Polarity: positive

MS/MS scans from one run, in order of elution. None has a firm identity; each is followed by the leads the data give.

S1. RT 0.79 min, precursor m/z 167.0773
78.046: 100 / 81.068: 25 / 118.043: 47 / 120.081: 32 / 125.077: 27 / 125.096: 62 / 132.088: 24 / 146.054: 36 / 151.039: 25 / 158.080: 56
Fragments with one fitting formula: 120.081 C8H10N+.

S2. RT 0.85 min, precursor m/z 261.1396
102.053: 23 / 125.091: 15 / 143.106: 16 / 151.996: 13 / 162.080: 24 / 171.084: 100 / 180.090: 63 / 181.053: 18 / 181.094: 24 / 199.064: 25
Unassigned.

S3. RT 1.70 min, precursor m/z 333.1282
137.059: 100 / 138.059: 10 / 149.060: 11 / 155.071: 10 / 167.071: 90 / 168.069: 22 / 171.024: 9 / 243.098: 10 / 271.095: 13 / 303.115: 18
Not annotated.

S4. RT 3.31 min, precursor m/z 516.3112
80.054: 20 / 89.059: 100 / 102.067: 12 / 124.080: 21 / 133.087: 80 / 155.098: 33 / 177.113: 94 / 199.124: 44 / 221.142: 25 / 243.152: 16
Fragments with one fitting formula: 89.059 C4H9O2+.

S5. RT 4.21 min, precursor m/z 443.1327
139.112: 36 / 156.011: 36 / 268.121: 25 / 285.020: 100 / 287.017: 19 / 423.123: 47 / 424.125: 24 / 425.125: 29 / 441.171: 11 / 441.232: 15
Fragments with one fitting formula: 139.112 C9H15O+. Ranked ion formulas (unconfirmed): C25H17F2N4O2+, score 0.25.

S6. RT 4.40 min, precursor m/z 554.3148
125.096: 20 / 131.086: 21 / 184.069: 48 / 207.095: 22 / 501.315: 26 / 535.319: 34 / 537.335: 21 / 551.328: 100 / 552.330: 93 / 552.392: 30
Fragments with one fitting formula: 125.096 C8H13O+.

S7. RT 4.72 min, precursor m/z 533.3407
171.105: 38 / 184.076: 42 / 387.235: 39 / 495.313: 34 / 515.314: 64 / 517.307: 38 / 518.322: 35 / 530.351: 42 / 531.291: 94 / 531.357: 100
Unknown.

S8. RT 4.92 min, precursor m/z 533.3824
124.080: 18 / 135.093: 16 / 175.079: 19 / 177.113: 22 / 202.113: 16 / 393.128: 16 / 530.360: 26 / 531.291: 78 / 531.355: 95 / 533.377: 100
Unknown.

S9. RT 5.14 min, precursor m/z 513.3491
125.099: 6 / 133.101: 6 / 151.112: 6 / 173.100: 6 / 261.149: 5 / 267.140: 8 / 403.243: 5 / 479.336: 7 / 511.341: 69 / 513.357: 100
Fragments with one fitting formula: 151.112 C10H15O+, 133.101 C10H13+.

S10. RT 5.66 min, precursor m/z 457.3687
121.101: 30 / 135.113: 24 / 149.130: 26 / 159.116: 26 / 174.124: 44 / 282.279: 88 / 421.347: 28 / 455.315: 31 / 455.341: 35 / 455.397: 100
Ion formula probably C30H49O3+. Much of the strong signal is not assigned to this ion.

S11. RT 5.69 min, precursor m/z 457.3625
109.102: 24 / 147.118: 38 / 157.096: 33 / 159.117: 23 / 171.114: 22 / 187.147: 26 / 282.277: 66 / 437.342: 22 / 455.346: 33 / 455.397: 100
Fragments with one fitting formula: 159.117 C12H15+.

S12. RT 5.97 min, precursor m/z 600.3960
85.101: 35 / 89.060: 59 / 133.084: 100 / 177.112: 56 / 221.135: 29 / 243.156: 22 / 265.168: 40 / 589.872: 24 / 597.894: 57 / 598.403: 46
Fragments with one fitting formula: 89.060 C4H9O2+, 85.101 C6H13+.

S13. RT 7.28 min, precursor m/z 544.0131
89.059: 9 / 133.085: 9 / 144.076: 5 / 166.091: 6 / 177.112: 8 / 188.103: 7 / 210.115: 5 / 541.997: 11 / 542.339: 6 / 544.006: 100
Fragments with one fitting formula: 144.076 C5H10N3O2+, 89.059 C4H9O2+.

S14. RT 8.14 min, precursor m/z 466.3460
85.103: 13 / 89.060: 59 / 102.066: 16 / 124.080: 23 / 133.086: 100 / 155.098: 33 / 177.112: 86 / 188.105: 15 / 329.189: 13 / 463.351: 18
Fragments with one fitting formula: 133.086 C6H13O3+, 89.060 C4H9O2+.

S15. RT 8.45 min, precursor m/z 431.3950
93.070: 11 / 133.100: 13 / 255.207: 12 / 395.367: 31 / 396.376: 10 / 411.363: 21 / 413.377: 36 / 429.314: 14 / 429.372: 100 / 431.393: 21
Fragments with one fitting formula: 133.100 C10H13+, 93.070 C7H9+.

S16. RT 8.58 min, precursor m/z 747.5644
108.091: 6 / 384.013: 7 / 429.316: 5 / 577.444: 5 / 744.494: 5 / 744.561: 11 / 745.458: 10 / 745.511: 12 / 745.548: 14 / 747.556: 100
Not annotated.
